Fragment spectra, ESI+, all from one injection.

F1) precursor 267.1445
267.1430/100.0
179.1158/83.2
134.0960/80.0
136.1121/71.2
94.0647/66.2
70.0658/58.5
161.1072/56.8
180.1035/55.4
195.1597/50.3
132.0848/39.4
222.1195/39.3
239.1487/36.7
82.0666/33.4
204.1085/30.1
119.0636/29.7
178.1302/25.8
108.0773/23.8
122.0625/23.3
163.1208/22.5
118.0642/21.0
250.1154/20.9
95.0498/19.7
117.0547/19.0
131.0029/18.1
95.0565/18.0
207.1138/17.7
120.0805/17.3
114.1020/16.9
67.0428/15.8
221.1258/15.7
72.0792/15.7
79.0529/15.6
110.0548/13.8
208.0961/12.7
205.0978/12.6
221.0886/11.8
Fragments with one fitting formula: 161.1072 C10H13N2+, 136.1121 C9H14N+, 134.0960 C9H12N+, 120.0805 C8H10N+, 117.0547 C5H9O3+, 114.1020 C5H12N3+, 94.0647 C6H8N+, 70.0658 C4H8N+. No formula scored well. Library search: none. Retention 165 s.

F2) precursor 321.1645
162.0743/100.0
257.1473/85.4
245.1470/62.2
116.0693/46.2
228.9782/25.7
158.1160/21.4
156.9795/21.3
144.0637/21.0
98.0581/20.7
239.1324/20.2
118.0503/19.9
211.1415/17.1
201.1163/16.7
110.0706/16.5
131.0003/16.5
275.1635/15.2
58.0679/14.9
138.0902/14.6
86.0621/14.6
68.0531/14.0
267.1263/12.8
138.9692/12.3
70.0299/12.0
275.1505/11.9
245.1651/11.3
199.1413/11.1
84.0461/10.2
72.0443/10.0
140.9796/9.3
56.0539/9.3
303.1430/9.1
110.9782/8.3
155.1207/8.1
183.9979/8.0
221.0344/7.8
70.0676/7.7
Fragments with one fitting formula: 118.0503 C4H8NO3+, 72.0443 C3H6NO+, 70.0299 C3H4NO+. No formula scored well. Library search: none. Retention 165 s.

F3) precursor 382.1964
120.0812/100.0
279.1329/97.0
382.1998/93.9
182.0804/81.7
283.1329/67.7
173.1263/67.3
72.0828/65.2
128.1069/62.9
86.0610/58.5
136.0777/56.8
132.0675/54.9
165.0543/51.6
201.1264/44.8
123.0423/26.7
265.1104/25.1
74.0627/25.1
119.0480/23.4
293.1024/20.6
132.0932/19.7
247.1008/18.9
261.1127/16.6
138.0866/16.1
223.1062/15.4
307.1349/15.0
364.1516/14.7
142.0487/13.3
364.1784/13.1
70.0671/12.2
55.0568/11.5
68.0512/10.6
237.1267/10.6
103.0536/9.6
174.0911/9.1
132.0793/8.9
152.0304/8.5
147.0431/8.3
Tentative composition C18H28N3O6+. This scan alone may not settle the call. Retention 165 s.
Candidates for C18H27N3O6 [M+H]+, with the chance of each: Thr-Val-Tyr, CC(C)C(NC(=O)C(N)C(C)O)C(=O)NC(Cc1ccc(O)cc1)C(=O)O (0.13); Val-Thr-Tyr, CC(C)C(N)C(=O)NC(C(=O)NC(Cc1ccc(O)cc1)C(=O)O)C(C)O (0.05); Ser-Ile-Tyr, CCC(C)C(NC(=O)C(N)CO)C(=O)NC(Cc1ccc(O)cc1)C(=O)O (0.03); Ser-Leu-Tyr, CC(C)CC(NC(=O)C(N)CO)C(=O)NC(Cc1ccc(O)cc1)C(=O)O (0.03); none of these (0.76)
Fragment ions: 86.0610 = C4H8NO+; 103.0536 = C8H7+; 119.0480 = C6H5N3+•; 120.0812 = C8H10N+; 123.0423 = C5H5N3O+•; 128.1069 = C7H14NO+; 132.0675 = C8H8N2+•; 132.0932 = C10H12+•; 138.0866 = C3H12N3O3+; 165.0543 = C9H9O3+; 174.0911 = C11H12NO+; 182.0804 = C9H12NO3+; 247.1008 = C17H13NO+•; 261.1127 = C15H17O4+ (C3H11N3O2 lost); 265.1104 = C17H15NO2+•; 279.1329 = C14H19N2O4+ (C4H9NO2 lost); 283.1329 = C16H17N3O2+•; 293.1024 = C15H17O6+ (C3H11N3 lost); 382.1998 = C18H28N3O6+ precursor

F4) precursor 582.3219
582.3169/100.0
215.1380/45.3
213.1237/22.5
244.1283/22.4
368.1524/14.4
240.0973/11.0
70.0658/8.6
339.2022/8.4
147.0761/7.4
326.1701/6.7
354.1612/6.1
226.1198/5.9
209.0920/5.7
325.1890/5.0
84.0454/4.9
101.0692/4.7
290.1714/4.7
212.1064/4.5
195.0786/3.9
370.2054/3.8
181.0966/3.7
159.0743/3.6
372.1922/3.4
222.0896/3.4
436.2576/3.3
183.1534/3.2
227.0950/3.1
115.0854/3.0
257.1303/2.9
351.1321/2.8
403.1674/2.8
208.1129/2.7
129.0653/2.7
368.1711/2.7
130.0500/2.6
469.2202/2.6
Fragments with one fitting formula: 147.0761 C5H11N2O3+, 130.0500 C5H8NO3+, 84.0454 C4H6NO+, 70.0658 C4H8N+. No formula scored well. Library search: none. Retention 165 s.

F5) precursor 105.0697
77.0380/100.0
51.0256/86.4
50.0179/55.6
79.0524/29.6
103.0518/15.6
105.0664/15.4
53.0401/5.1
Composition C8H9+; not identified further. This scan alone may not settle the call. Much of the strong signal is not assigned to this ion. Retention 166 s.

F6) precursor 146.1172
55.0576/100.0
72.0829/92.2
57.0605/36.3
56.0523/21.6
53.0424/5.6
Tentative composition C7H16NO2+. The call may need more than this one scan. Much of the strong signal is not assigned to this ion. Retention 166 s.

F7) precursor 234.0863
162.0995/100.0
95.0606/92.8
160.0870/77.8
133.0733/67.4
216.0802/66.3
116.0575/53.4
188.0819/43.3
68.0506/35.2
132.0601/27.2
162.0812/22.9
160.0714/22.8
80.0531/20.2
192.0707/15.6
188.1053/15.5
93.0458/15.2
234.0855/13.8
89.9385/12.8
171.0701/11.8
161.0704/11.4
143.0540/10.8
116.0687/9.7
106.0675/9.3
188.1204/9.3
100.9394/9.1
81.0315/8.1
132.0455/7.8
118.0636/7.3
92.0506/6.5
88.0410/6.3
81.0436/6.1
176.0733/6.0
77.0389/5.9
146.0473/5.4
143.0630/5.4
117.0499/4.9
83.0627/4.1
C11H12N3O3+; most likely C11H11N3O3 as [M+H]+. No structure assigned. Retention 166 s.

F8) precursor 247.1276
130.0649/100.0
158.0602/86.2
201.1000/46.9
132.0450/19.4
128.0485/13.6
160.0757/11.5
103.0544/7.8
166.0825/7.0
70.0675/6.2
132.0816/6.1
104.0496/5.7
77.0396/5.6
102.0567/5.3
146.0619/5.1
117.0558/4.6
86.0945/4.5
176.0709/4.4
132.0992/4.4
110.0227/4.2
Tentative composition C10H19N2O5+. This scan alone may not settle the call. Retention 166 s.
Fragment ions: 77.0396 = C6H5+ (C4H14N2O5 lost); 103.0544 = C8H7+ (C2H12N2O5 lost); 104.0496 = C7H6N+ (C3H13NO5 lost); 117.0558 = C5H9O3+ (C5H10N2O2 lost); 130.0649 = C9H8N+ (CH11NO5 lost); 132.0450 = C8H6NO+ (C2H13NO4 lost); 132.0816 = C9H10N+ (CH9NO5 lost); 158.0602 = C10H8NO+ (H11NO4 lost); 176.0709 = C10H10NO2+ (H9NO3 lost)

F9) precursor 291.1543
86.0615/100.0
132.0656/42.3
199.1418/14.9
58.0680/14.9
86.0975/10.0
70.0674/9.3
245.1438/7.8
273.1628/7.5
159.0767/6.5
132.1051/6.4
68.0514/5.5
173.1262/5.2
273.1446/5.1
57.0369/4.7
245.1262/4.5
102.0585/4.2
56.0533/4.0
Fragments with one fitting formula: 132.0656 C5H10NO3+, 86.0975 C5H12N+. No formula scored well. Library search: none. Retention 166 s.

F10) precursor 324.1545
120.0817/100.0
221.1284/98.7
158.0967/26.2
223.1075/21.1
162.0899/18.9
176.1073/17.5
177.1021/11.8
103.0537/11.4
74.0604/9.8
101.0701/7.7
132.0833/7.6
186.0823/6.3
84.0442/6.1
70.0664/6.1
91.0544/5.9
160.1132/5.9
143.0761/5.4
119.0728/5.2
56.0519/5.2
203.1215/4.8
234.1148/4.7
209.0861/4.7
C15H22N3O5+; most likely C15H21N3O5 as [M+H]+. No structure assigned. Retention 166 s.
Candidates for C15H21N3O5 [M+H]+, with the chance of each: Thr-Phe-Gly, CC(O)C(N)C(=O)NC(Cc1ccccc1)C(=O)NCC(=O)O (0.18); Phe-Thr-Gly, CC(O)C(NC(=O)C(N)Cc1ccccc1)C(=O)NCC(=O)O (0.04); NC(CCO)C(=O)NC(Cc1ccccc1)C(=O)NCC(=O)O (in silico) (0.03); none of these (0.75)
Fragment ions: 74.0604 = C3H8NO+; 84.0442 = C4H6NO+; 91.0544 = C7H7+; 101.0701 = C4H9N2O+; 103.0537 = C8H7+; 120.0817 = C8H10N+; 158.0967 = C11H12N+ (C4H10N2O5 lost); 160.1132 = C11H14N+ (C4H8N2O5 lost); 176.1073 = C11H14NO+ (C4H8N2O4 lost); 177.1021 = C10H13N2O+ (C5H9NO4 lost); 221.1284 = C12H17N2O2+ (C3H5NO3 lost); 223.1075 = C11H15N2O3+ (C4H7NO2 lost)

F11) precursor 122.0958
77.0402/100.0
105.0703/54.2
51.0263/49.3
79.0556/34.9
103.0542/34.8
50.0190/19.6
Tentative composition C8H12N+. This ion alone may not settle the call. Much of the strong signal is not assigned to this ion. Retention 167 s.

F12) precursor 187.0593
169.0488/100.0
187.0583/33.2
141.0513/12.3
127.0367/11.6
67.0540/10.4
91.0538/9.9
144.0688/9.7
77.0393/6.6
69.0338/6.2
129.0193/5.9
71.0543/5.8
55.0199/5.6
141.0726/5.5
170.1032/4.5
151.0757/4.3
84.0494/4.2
C8H11O5+; most likely C8H10O5 as [M+H]+. No structure assigned. Retention 167 s.
Fragment ions: 67.0540 = C5H7+ (C3H4O5 lost); 69.0338 = C4H5O+ (C4H6O4 lost); 77.0393 = C6H5+ (C2H6O5 lost); 91.0538 = C7H7+ (CH4O5 lost); 129.0193 = C5H5O4+ (C3H6O lost); 169.0488 = C8H9O4+ (H2O lost); 187.0583 = C8H11O5+ precursor

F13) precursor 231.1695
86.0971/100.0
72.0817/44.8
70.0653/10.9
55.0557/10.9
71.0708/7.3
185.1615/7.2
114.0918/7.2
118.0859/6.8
Tentatively H-Ile-Val-OH, CCC(C)C(N)C(=O)NC(C(=O)O)C(C)C or a related isomer (C11H22N2O3, [M+H]+). Likely class: Carboxylic acids and derivatives. Retention 167 s.
Candidates for C11H22N2O3 [M+H]+, with the chance of each: H-Ile-Val-OH, CCC(C)C(N)C(=O)NC(C(=O)O)C(C)C (0.50); Leucylvaline, CC(C)CC(N)C(=O)NC(C(=O)O)C(C)C (0.06); none of these (0.44)
Fragment ions: 70.0653 = C4H8N+ (C7H15NO3 lost); 72.0817 = C4H10N+ (C7H13NO3 lost); 86.0971 = C5H12N+ (C6H11NO3 lost); 114.0918 = C6H12NO+ (C5H11NO2 lost); 118.0859 = C5H12NO2+ (C6H11NO lost)

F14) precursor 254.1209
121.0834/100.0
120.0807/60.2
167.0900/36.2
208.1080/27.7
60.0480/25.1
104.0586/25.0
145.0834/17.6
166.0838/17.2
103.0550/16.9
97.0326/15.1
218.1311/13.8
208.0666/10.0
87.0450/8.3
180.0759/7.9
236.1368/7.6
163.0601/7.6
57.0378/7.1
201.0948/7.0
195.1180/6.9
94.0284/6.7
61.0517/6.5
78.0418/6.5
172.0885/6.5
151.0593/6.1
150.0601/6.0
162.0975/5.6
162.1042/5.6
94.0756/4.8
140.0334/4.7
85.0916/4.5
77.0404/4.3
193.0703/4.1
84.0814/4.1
Fragments with one fitting formula: 120.0807 C8H10N+, 103.0550 C8H7+, 87.0450 C4H7O2+. No formula scored well. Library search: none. Retention 167 s.

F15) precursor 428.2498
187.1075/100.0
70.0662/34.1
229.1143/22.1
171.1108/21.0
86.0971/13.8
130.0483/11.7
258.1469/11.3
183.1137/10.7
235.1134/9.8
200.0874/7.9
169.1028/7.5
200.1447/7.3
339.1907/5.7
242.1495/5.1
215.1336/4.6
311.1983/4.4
Tentative composition C19H34N5O6+. The call may need more than this one scan. Retention 167 s.
Candidates for C19H33N5O6 [M+H]+, with the chance of each: CC(C)C(NC(=O)CN)C(=O)NCC(=O)NC(C(=O)N1CCCC1C(=O)O)C(C)C (0.32); none of these (0.68)
Fragment ions: 70.0662 = C4H8N+; 86.0971 = C5H12N+; 183.1137 = C9H15N2O2+; 187.1075 = C8H15N2O3+; 200.0874 = C4H14N3O6+; 200.1447 = C14H18N+; 229.1143 = C5H17N4O6+ (C14H17N lost); 242.1495 = C11H20N3O3+ (C8H14N2O3 lost); 311.1983 = C16H27N2O4+ (C3H7N3O2 lost)

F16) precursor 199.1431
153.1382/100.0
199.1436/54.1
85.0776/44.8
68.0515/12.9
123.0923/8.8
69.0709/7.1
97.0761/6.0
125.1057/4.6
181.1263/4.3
Tentative composition C10H19N2O2+. This scan alone may not settle the call. Retention 168 s.
Fragment ions: 69.0709 = C5H9+ (C5H10N2O2 lost); 97.0761 = C5H9N2+ (C5H10O2 lost); 123.0923 = C7H11N2+ (C3H8O2 lost); 153.1382 = C9H17N2+ (CH2O2 lost); 199.1436 = C10H19N2O2+ precursor

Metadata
Source given for the study: vinegar
Instrument: Agilent 5977B,  TripleTOF5600
Material: commercial vinegar
Study: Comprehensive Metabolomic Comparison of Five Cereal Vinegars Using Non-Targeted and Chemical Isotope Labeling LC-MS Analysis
Keywords: GC-MS, LC-MS
